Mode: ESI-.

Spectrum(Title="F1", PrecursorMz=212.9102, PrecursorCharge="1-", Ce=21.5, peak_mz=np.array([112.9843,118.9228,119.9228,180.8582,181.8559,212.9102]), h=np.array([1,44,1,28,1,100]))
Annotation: Reads as inorganic or metal-containing ion. tR 2173 s.

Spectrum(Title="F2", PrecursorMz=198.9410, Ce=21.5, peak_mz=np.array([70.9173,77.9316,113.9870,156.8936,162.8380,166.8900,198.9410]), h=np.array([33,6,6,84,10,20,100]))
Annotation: Reads as inorganic or metal-containing ion. tR 2173 s.

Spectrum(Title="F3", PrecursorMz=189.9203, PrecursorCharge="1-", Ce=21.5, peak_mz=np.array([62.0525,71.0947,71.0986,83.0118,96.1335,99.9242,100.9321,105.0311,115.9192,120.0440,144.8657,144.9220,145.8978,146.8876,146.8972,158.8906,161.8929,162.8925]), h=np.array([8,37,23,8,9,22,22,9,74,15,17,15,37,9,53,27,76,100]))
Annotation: Reads as inorganic or metal-containing ion. tR 2173 s.

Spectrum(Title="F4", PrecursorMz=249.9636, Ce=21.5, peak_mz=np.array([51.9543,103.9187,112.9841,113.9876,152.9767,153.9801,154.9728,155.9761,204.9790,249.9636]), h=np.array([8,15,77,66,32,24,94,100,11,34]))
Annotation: Reads as inorganic or metal-containing ion. tR 2174 s.

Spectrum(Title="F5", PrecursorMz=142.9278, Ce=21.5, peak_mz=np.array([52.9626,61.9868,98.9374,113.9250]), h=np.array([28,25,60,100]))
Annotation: Reads as inorganic or metal-containing ion. A better scan would help confirm this. tR 2174 s.

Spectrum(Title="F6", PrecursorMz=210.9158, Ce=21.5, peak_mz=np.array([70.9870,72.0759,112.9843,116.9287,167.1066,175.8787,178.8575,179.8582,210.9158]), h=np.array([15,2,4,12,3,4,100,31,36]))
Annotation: Reads as inorganic or metal-containing ion. The spectrum may be mixed. tR 2175 s.

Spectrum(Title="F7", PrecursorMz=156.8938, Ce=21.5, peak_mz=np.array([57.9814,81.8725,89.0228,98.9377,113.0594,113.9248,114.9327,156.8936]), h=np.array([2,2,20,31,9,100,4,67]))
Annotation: Reads as inorganic or metal-containing ion. The spectrum may be mixed. tR 2175 s.

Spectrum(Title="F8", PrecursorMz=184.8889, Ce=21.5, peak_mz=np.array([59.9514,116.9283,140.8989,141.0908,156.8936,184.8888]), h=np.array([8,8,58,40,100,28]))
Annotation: Precursor loses CO to 156.8936, CO2 to 140.8989. tR 2176 s.

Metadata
Organism or sample type: Solanum lycopersicum
MS platform: Thermo Q Exactive Plus Orbitrap
This injection: method: C30 reversed phase, negative mode; material: roots; strain: Moneymaker; treatment: control (no waterlogging); extract: isopropanol/chloroform/methanol lipid extraction; chromatography: Reversed phase; Thermo Accucore C30 (150 x 2.1mm,2.6um)
Study: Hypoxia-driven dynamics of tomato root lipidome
